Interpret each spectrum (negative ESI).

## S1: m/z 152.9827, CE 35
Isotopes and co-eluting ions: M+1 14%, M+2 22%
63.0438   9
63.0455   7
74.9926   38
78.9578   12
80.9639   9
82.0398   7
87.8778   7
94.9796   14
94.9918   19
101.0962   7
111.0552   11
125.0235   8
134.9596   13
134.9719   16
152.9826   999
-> No confident match or formula. It comes off at 918 s.

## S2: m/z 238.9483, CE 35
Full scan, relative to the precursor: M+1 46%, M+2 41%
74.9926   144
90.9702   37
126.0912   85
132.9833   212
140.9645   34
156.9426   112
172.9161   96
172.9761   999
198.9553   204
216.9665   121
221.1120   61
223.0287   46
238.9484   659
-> Likely inorganic or metal-containing ion. (p = 0.80). It comes off at 931 s.

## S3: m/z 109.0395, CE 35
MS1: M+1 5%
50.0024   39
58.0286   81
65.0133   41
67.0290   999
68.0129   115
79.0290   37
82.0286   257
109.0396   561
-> Neutral losses: HCN to 82.0286, C2H2O to 67.0290. By mass alone: 82.0286 C4H4NO-, 68.0129 C3H2NO-, 67.0290 C3H3N2-. It comes off at 915 s.

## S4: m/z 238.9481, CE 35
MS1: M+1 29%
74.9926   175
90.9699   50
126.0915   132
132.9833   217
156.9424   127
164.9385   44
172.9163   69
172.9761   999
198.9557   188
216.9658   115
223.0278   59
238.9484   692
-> Likely inorganic or metal-containing ion. (p = 0.80). It comes off at 919 s.

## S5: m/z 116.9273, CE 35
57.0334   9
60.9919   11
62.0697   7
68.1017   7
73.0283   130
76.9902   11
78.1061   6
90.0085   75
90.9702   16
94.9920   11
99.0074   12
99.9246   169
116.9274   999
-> No annotation. It comes off at 920 s.

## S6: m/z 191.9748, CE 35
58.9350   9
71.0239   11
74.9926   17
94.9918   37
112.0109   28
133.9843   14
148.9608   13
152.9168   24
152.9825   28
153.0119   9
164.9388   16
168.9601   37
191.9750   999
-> Likely inorganic or metal-containing ion. This scan alone may not settle the call. (p = 0.78). It comes off at 934 s.

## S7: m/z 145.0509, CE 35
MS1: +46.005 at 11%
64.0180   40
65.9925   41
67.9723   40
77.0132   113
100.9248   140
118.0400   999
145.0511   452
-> C7H5N4-; most likely C7H6N4 as [M-H]-. No structure assigned. (p = 0.79). It comes off at 929 s.
Annotated peaks: 64.0180 C4H2N- (C3H3N3 lost) | 77.0132 C4HN2- (C3H4N2 lost) | 118.0400 C6H4N3- (HCN lost) | 145.0511 C7H5N4- (precursor)

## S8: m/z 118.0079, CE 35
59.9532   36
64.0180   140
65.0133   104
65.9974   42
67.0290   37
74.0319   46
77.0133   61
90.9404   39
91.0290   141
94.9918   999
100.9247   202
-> No confident match or formula. It comes off at 936 s.

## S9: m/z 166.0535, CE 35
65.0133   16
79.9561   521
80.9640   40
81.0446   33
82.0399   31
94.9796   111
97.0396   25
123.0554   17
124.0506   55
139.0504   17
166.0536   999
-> No confident match or formula. It comes off at 931 s.

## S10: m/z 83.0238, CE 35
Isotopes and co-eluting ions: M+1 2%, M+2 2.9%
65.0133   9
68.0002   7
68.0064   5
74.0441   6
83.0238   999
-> C3H3N2O-; most likely C3H4N2O as [M-H]-. No structure assigned. (p = 0.88). It comes off at 920 s.
Candidates for C3H4N2O [M-H]-, with the chance of each: 1,3-Dihydroimidazol-2-one, O=c1[nH]cc[nH]1 (16%) | something else (84%)
Annotated peaks: 65.0133 C3HN2- (H2O lost) | 68.0002 C2N2O-• | 83.0238 C3H3N2O- (precursor)

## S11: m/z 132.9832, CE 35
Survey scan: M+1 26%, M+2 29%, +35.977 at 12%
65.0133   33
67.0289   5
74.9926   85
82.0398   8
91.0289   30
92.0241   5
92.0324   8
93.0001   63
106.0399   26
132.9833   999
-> Unknown. It comes off at 922 s.

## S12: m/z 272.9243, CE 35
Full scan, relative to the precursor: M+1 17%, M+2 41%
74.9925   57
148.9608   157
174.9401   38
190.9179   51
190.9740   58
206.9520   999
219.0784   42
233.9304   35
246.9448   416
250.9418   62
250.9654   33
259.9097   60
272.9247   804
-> Likely inorganic or metal-containing ion. (p = 0.80). It comes off at 932 s.

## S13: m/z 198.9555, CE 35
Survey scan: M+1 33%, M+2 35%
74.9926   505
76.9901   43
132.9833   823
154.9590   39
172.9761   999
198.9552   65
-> Likely inorganic or metal-containing ion. (p = 0.80). It comes off at 917 s.

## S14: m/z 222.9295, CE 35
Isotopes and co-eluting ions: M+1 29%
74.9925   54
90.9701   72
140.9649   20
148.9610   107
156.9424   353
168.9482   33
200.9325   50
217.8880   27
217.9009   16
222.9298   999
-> Likely inorganic or metal-containing ion. (p = 0.80). It comes off at 925 s.

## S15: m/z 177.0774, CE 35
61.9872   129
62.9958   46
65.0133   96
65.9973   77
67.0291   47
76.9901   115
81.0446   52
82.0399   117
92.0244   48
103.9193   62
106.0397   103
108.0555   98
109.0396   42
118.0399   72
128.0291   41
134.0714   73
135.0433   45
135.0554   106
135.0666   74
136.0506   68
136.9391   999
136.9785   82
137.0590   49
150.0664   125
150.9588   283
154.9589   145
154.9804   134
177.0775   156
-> By mass alone: 118.0399 C6H4N3-, 108.0555 C5H6N3-, 106.0397 C5H4N3-, 82.0399 C3H4N3-, 81.0446 C4H5N2-. It comes off at 926 s.

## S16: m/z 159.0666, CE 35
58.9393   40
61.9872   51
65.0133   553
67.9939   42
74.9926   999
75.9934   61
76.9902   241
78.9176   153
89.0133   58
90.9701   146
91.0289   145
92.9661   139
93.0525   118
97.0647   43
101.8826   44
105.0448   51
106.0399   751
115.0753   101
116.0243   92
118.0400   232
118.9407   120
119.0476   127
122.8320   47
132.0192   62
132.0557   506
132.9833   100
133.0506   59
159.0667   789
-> Neutral losses: CO2 to 115.0753. By mass alone: 133.0506 C6H5N4-, 132.0557 C7H6N3-, 118.0400 C6H4N3-, 115.0753 C6H11O2-, 106.0399 C5H4N3-, 105.0448 C6H5N2-, 91.0289 C5H3N2-. It comes off at 936 s.

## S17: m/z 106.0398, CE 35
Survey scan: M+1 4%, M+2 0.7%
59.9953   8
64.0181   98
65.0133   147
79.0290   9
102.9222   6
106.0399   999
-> By mass alone: 79.0290 C4H3N2-, 64.0181 C4H2N-. It comes off at 924 s.

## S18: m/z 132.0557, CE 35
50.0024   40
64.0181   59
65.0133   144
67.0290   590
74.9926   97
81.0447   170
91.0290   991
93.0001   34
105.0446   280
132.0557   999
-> Neutral losses: HCN to 105.0446. By mass alone: 105.0446 C6H5N2-, 91.0290 C5H3N2-, 64.0181 C4H2N-. It comes off at 926 s.

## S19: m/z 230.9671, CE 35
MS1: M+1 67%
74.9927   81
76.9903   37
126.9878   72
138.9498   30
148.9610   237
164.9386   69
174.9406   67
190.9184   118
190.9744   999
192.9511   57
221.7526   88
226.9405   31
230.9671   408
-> Likely inorganic or metal-containing ion. This scan alone may not settle the call. (p = 0.78). It comes off at 932 s.

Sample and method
MS platform: Q Exactive
Study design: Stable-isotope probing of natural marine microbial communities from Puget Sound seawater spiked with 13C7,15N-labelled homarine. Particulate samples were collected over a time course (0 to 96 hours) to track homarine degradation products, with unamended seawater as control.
Sample metadata: run type: standard; material: standard mix of compounds in water; method: HILIC negative mode DDA; chromatography: HILIC; SeQuant ZIC- pHILIC (150 x 2.1mm,5um); sample source: Standards
Dataset: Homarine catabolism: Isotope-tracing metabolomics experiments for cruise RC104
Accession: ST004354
